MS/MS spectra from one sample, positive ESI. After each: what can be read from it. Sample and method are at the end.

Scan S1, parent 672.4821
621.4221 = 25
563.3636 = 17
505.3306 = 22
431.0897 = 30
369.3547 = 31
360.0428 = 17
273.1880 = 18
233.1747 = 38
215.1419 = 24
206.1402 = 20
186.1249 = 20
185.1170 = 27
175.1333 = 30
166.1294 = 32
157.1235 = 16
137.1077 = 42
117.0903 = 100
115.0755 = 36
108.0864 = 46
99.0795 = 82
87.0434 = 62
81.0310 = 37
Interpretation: By mass alone: 137.1077 C8H13N2+, 87.0434 C4H7O2+. Retention time: 511 s.

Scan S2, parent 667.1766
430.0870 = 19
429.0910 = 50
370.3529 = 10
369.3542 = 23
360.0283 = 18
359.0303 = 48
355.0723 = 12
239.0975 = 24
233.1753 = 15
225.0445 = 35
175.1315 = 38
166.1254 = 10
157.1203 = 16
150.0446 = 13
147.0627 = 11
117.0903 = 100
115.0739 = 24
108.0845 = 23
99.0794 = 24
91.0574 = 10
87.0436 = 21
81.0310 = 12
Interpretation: Reads as siloxane background ion. This scan alone may not settle the call. Confidence 0.93. Retention time: 509 s.

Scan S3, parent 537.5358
537.5346 = 27 precursor
535.3195 = 1
519.5251 = 2
477.4910 = 1
363.1630 = 2
310.1020 = 1
300.3117 = 6
299.3077 = 34
283.2831 = 26
282.2795 = 100 C18H36NO+
281.2965 = 21 C18H37N2+
258.7735 = 1
254.2652 = 2
254.2467 = 2
225.0451 = 1
203.0910 = 1
201.8602 = 1
191.0889 = 3
183.0630 = 1
155.1009 = 1
139.1214 = 1
99.0790 = 2
Interpretation: Likely formula C34H68N2O2 ([M+H]+, ion C34H69N2O2+). This scan alone may not settle the call. Confidence 0.75. Retention time: 512 s.
Candidates for C34H68N2O2 [M+H]+, with the chance of each: N-[2-(hexadecanoylamino)ethyl]hexadecanamide, CCCCCCCCCCCCCCCC(=O)NCCNC(=O)CCCCCCCCCCCCCCC 0.22 | 2-hexyl-N-[2-(2-hexyldecanoylamino)ethyl]decanamide, CCCCCCCCC(CCCCCC)C(=O)NCCNC(=O)C(CCCCCC)CCCCCCCC 0.04 | none of these 0.74

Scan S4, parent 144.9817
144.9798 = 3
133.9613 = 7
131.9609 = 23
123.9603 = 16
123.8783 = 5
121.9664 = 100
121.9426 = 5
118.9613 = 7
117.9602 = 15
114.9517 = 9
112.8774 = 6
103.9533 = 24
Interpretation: Reads as inorganic or metal-containing ion. Confidence 0.80. Retention time: 502 s.

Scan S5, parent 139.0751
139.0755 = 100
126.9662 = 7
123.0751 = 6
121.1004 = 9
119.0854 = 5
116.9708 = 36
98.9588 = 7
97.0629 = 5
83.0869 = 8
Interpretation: Ion formula C8H11O2+; adduct and structure open. This scan alone may not settle the call. Retention time: 513 s.

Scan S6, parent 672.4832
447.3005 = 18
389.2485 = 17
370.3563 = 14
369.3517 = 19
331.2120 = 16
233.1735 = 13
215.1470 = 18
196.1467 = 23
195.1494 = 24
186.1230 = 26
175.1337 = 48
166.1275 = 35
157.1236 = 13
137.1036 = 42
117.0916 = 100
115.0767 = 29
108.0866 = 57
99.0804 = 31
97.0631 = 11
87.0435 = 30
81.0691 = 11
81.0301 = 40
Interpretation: By mass alone: 117.0916 C6H13O2+, 87.0435 C4H7O2+. Retention time: 515 s.

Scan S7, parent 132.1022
132.1013 = 25 precursor
124.9614 = 3
121.9637 = 7
116.9733 = 3
115.9629 = 31
109.0176 = 12
106.0202 = 9
98.0061 = 11
97.0105 = 16
92.9017 = 8
88.0027 = 8
87.0998 = 13
86.0965 = 100 C5H12N+ loss of CH2O2
Interpretation: [M+H]+ of C6H13NO2; a weak lead is Leucine, CC(C)CC(N)C(=O)O or something close to it. Class: Carboxylic acids and derivatives. Confidence 0.51. Retention time: 503 s.
Candidates for C6H13NO2 [M+H]+, with the chance of each: Leucine, CC(C)CC(N)C(=O)O 0.51 | Isoleucine, CCC(C)C(N)C(=O)O 0.07 | none of these 0.42

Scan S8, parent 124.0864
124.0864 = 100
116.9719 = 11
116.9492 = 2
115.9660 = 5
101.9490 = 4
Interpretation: Ion formula C6H10N3+; adduct and structure open. This scan alone may not settle the call. Retention time: 499 s.

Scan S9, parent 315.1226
313.2379 = 10
257.0556 = 6
201.1227 = 7
150.0661 = 22 C9H10O2+•
149.0588 = 100 C9H9O2+
148.0939 = 6
140.0527 = 6
133.9257 = 8
132.9282 = 9
127.9771 = 8
125.0222 = 6 C6H5O3+
120.8570 = 6
119.0351 = 5
111.0805 = 7 C7H11O+
106.0345 = 5
105.0338 = 47 C7H5O+ benzoyl
95.0872 = 7
Interpretation: [M+H]+ of C18H18O5, probably Diethylene glycol dibenzoate, O=C(OCCOCCOC(=O)c1ccccc1)c1ccccc1. Confidence 0.82. Retention time: 504 s.
Candidates for C18H18O5 [M+H]+, with the chance of each: Diethylene glycol dibenzoate, O=C(OCCOCCOC(=O)c1ccccc1)c1ccccc1 0.82 | none of these 0.18

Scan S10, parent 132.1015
132.1025 = 18 precursor
121.9633 = 5
120.0232 = 10
117.9592 = 6
115.9614 = 36
110.0136 = 7
107.0127 = 19
105.0675 = 9
103.9577 = 8
96.9382 = 9
92.9009 = 8
88.9373 = 7
88.0076 = 11
87.0987 = 11
86.0961 = 100 C5H12N+ loss of CH2O2
85.0836 = 8
83.9955 = 12
79.9966 = 9
Interpretation: Likely formula C6H13NO2 ([M+H]+, ion C6H14NO2+). Confidence 0.86. Retention time: 504 s.
Candidates for C6H13NO2 [M+H]+, with the chance of each: Leucine, CC(C)CC(N)C(=O)O 0.13 | none of these 0.87

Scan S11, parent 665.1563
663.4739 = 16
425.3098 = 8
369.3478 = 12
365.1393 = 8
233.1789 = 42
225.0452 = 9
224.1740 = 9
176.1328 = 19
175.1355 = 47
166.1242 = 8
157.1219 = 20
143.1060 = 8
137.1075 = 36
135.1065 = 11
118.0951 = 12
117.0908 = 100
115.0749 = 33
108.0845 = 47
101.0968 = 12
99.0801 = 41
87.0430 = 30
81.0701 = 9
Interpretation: By mass alone: 137.1075 C8H13N2+, 101.0968 C6H13O+, 87.0430 C4H7O2+, 81.0701 C6H9+. Retention time: 514 s.

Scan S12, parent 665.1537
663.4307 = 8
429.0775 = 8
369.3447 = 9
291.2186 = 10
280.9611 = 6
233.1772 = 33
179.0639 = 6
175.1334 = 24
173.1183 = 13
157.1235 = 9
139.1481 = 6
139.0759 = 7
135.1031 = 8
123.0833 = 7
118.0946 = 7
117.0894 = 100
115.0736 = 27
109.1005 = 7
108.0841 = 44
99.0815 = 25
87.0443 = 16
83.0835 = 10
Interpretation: By mass alone: 139.1481 C10H19+, 109.1005 C8H13+, 99.0815 C6H11O+, 87.0443 C4H7O2+. Retention time: 513 s.

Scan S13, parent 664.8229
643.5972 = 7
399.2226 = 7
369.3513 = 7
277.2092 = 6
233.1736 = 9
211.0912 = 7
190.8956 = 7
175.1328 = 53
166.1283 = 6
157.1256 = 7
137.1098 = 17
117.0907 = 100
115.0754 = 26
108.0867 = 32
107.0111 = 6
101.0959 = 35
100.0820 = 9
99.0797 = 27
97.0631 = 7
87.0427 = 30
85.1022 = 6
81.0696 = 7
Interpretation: By mass alone: 87.0427 C4H7O2+, 85.1022 C6H13+, 81.0696 C6H9+. Retention time: 515 s.

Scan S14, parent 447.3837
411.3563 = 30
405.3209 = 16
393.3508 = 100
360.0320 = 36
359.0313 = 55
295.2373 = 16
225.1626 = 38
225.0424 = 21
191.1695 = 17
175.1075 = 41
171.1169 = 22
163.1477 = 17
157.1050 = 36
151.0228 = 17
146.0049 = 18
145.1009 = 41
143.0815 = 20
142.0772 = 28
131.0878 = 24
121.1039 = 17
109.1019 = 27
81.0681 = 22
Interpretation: Best ion formula, uncertain: C29H51O3+. Some main peaks are unassigned, so the spectrum may be mixed. Retention time: 509 s.

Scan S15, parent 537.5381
537.5378 = 30 precursor
519.5119 = 3
489.8013 = 3
442.8475 = 3
310.3062 = 2
309.3350 = 2
300.3087 = 12
299.3055 = 40 C18H39N2O+
284.2801 = 2
283.2803 = 17
283.2480 = 3
282.2808 = 100 C18H36NO+
281.2958 = 33 C18H37N2+
281.0064 = 2
278.8150 = 2
262.1351 = 3
225.0522 = 3
186.0639 = 2
181.9690 = 2
174.0703 = 3
139.1107 = 2
109.1030 = 3
Interpretation: [M+H]+ of C34H68N2O2; a weak lead is N-[2-(hexadecanoylamino)ethyl]hexadecanamide, CCCCCCCCCCCCCCCC(=O)NCCNC(=O)CCCCCCCCCCCCCCC or something close to it. Class: Fatty Acyls. Confidence 0.65. Retention time: 510 s.
Candidates for C34H68N2O2 [M+H]+, with the chance of each: N-[2-(hexadecanoylamino)ethyl]hexadecanamide, CCCCCCCCCCCCCCCC(=O)NCCNC(=O)CCCCCCCCCCCCCCC 0.65 | none of these 0.35

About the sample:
Sample origin: Homo sapiens
Acquired on: maXis
Material: stool
Extract: ethanol extraction
Recent antibiotic use: <6 months
Project: CMI - UVA Fecal Metabolomics 10.11.2018
Repository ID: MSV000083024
